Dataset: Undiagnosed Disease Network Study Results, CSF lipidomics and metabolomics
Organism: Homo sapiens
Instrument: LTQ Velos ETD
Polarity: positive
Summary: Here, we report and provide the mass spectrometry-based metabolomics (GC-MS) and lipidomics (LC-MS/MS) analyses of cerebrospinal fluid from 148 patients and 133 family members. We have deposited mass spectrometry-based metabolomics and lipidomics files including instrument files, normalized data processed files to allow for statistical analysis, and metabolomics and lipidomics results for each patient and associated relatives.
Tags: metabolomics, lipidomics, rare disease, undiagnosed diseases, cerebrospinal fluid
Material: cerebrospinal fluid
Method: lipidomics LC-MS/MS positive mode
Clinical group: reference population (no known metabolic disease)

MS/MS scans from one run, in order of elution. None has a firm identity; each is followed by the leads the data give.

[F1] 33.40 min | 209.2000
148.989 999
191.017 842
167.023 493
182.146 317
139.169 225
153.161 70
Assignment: Reads as siloxane background ion. A better scan would help confirm this.

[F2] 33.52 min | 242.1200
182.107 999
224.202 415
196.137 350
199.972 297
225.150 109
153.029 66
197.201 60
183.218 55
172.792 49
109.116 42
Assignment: Tentative composition C12H20NO2S+. A better scan would help confirm this. Some main peaks are unassigned, so the spectrum may be mixed.

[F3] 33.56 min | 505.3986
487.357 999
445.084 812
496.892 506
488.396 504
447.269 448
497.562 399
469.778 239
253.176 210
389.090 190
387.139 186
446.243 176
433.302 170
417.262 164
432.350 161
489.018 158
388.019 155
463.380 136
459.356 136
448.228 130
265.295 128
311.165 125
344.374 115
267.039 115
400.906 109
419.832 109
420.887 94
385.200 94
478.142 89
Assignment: Tentative composition C30H53N2O4+. A better scan would help confirm this. Some main peaks are unassigned, so the spectrum may be mixed.

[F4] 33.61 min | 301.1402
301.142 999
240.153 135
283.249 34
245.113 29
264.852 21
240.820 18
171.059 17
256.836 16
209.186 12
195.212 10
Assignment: Tentative composition C16H22NaO4+. Another ion of the same compound would help confirm this.
